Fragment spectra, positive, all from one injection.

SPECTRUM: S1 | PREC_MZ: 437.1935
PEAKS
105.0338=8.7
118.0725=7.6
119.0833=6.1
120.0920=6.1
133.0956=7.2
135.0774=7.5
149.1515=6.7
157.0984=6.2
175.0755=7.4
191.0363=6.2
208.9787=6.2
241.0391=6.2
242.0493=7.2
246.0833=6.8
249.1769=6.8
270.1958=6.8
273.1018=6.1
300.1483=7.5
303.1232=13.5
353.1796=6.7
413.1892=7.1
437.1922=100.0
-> Best ion formula, uncertain: C24H30NaO6+. This scan alone may not settle the call. Observed at 6.0 min.

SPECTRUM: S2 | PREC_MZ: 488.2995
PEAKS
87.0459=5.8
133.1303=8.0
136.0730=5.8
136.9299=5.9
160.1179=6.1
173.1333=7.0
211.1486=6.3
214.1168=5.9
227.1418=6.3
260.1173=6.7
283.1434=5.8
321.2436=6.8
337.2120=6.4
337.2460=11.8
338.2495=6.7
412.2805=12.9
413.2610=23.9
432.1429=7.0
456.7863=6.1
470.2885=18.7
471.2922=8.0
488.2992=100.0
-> Best ion formula, uncertain: C26H43NNaO6+. Observed at 5.0 min.

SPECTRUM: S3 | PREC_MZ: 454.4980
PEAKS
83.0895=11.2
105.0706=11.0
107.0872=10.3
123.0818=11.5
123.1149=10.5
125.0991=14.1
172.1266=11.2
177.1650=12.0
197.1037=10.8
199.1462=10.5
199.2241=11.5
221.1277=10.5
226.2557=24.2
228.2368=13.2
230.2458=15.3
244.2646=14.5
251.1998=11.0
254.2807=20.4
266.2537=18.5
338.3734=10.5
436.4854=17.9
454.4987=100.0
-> Best ion formula, uncertain: C30H64NO+. This scan alone may not settle the call. Much of the strong signal is not assigned to this ion. Observed at 9.4 min.

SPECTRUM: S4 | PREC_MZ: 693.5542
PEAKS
95.0851=3.7
109.1023=4.3
138.0580=5.5
171.1372=3.7
184.0719=9.4 C5H15NO4P+
185.0811=4.2 C9H13O4+
188.0837=4.2
308.3057=6.9
326.3036=9.9 C20H40NO2+
347.2574=5.3 C22H35O3+
532.5070=4.7 C35H66NO2+ (loss of C2H12NO5P)
534.5209=7.5 C35H68NO2+ (loss of C2H10NO5P)
550.5192=18.5 C35H68NO3+ (loss of C2H10NO4P)
551.5229=7.2
552.5348=100.0 C35H70NO3+ (loss of C2H8NO4P)
552.6318=3.8
553.5379=35.8
554.2603=3.9
554.5502=5.3 C35H72NO3+ (loss of C2H6NO4P)
556.5352=5.6
691.3644=4.4
693.5508=5.2 C37H78N2O7P+ (precursor)
-> Best ion formula, uncertain: C37H78N2O7P+. Estimated probability 0.58. Observed at 8.2 min.

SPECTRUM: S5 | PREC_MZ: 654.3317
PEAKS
119.0847=9.9 C9H11+
138.0534=9.6
141.1654=10.4
184.0749=9.6 C12H10NO+
202.0378=10.9 C4H14NO4P2+
267.1208=20.2 C14H19O5+
286.3064=9.9
295.1284=11.3
377.1074=11.7 C19H23O4P2+
384.2730=9.8 C21H38NO5+
393.0833=22.0 C15H23O8P2+
399.2842=9.5
525.1865=23.0
526.1820=11.4
581.1917=12.7
581.2442=100.0 C29H43O8P2+ (loss of C4H11N)
582.2494=23.0
583.2418=15.8 C28H43NO8P2+•
584.2556=13.5 C28H44NO8P2+ (loss of C5H10)
637.3062=63.3 C33H51O8P2+ (loss of NH3)
638.3004=17.6 C32H50NO8P2+ (loss of CH4)
639.3221=11.9
-> Best ion formula, uncertain: C33H54NO8P2+. This spectrum alone may not be enough to confirm it. Estimated probability 0.64. Observed at 8.6 min.
Structure candidates for C33H50O8P2 [M+NH4]+, most likely first: CC(C)(C)c1ccc(OP2(=O)OCC3(CO2)COP(=O)(Oc2ccc(C(C)(C)C)cc2C(C)(C)C)OC3)c(C(C)(C)C)c1 (0.30); something else (0.70)

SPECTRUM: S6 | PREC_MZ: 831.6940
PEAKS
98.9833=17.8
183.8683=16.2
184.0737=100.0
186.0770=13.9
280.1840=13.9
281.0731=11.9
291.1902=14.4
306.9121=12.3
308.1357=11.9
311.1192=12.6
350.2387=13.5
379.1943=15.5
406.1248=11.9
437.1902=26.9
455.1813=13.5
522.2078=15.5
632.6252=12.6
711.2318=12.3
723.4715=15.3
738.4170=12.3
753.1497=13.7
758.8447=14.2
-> A weak lead: SM 42:0;O4, C47H97N2O8P, [M+H-H2O]+. Observed at 6.3 min.

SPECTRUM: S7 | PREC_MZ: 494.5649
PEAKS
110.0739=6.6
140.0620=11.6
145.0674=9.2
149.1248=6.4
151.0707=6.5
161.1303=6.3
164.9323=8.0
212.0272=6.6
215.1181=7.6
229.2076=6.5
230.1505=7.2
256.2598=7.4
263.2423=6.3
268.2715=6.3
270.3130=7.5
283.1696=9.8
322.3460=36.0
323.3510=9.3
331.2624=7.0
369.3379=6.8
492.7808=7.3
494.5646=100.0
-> Best ion formula, uncertain: C34H72N+. Observed at 8.4 min.

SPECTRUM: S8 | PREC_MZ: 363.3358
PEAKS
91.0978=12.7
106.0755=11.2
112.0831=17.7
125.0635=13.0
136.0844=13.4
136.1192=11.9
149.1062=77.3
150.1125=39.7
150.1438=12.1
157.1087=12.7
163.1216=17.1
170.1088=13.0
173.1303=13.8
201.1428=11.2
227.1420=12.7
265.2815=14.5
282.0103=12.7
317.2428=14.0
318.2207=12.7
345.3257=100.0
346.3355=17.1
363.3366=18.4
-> Precursor loses H2O to 345.3257. Fragments with one fitting formula: 150.1125 C6H16NO3+. Formula: undetermined. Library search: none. Observed at 7.4 min.

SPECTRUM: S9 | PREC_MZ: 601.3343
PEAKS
95.0829=8.2
106.0507=5.1
109.1000=5.3 C8H13+
123.1213=5.4
155.0096=26.4 C3H8O5P+
181.1985=5.2
184.0783=5.1
243.0677=6.5
267.2644=10.6
301.1411=14.7
301.3754=5.4
319.2210=6.5
321.1987=8.0
321.2412=14.9 C20H33O3+
322.2093=6.9
322.2448=8.0
329.2608=5.9
334.8535=5.3
335.0735=6.2 C9H20O11P+
341.3036=100.0 C21H41O3+
342.3091=29.9
342.3555=5.3
-> Probably LPI 18:0, C27H53O12P, as [M+H]+. Estimated probability 0.75. Observed at 7.2 min.

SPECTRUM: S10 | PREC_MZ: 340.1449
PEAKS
82.9157=4.9
103.0550=4.4 C8H7+
129.0540=4.7
134.9159=4.4
159.0654=4.7
169.0781=3.9
179.0566=4.1
180.0677=31.4 C12H8N2+•
183.0499=4.0
195.0925=14.0 C13H11N2+ (loss of C9H7NO)
208.0624=6.5
212.0940=4.7
223.0862=100.0 C14H11N2O+ (loss of C8H7N)
223.1602=4.5
223.2367=4.3
224.0892=27.7
225.0886=8.2
227.0794=4.6
298.1341=4.1 C20H16N3+ (loss of C2H2O)
301.1032=4.2
308.1148=4.8
325.1301=4.3
-> Best ion formula, uncertain: C22H18N3O+. Estimated probability 0.58. Observed at 4.5 min.

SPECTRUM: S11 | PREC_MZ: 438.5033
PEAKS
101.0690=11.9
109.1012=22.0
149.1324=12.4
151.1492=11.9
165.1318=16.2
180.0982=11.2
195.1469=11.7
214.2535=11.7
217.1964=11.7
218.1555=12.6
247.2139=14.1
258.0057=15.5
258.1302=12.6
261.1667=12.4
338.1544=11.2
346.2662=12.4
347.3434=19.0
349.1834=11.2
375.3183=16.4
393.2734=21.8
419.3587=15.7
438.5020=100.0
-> Best ion formula, uncertain: C30H64N+. Much of the strong signal is not assigned to this ion. Observed at 9.2 min.

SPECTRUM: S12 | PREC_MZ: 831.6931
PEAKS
104.1030=7.3
123.1216=7.0
183.1359=7.1
184.0732=100.0 C5H15NO4P+
184.1141=8.0
185.0819=17.2
188.0209=7.4
195.1217=6.8
315.1716=6.8
325.2878=7.1 C24H37+
338.2492=7.7 C23H32NO+
343.2321=6.8
357.2150=7.8
366.1402=7.7
416.3029=6.8
433.0067=9.1
438.1950=14.5
505.4600=7.7
517.2368=7.7
552.5298=8.5
618.0364=7.4
689.6369=9.1
-> Best ion formula, uncertain: C47H96N2O7P+. Estimated probability 0.75. Observed at 6.3 min.

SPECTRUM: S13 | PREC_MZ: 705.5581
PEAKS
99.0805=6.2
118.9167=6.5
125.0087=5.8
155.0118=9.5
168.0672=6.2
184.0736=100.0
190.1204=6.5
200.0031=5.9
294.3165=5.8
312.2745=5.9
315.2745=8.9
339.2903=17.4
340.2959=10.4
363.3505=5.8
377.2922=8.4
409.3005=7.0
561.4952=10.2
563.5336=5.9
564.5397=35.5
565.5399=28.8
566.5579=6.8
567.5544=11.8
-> Precursor loses C2H8NO4P to 564.5397. Formula: undetermined. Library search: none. Observed at 8.1 min.

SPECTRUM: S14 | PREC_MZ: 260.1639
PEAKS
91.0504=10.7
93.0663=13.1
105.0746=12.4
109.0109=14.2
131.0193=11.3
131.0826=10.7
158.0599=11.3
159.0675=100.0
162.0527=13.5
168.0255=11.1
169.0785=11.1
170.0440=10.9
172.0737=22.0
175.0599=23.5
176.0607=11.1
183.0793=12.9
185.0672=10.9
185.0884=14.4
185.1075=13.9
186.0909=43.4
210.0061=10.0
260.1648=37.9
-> Ion C16H22NO2+, likely [M+H]+ of C16H21NO2; structure open. Much of the strong signal is not assigned to this ion. Observed at 5.2 min.

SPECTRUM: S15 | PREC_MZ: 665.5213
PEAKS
109.1003=8.7 C8H13+
137.1347=14.9
223.1337=10.3 C13H19O3+
232.9308=9.5
235.2574=9.1
270.2802=9.2 C17H36NO+
279.2667=8.8 C19H35O+
282.2778=10.9 C18H36NO+
294.2774=9.9 C19H36NO+
326.3027=10.1
353.3262=8.8
371.3126=11.3
388.1734=8.7
429.2594=9.1
522.4910=48.5
523.4797=23.8 C32H63N2O3+ (loss of C3H11O4P)
524.5059=100.0 C33H66NO3+ (loss of C2H8NO4P)
525.5060=37.1
526.5287=9.2
551.3209=10.1
662.6523=11.8
663.5275=9.4
-> Best ion formula, uncertain: C35H74N2O7P+. Estimated probability 0.58. Observed at 9.5 min.

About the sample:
Study organism: Pseudomonas aeruginosa group
MS platform: maXis
Setting: pH 7.5
Health: cystic fibrosis
Material: sputum culture in artificial CF medium
Dataset: WinCF pH Experiments
Accession: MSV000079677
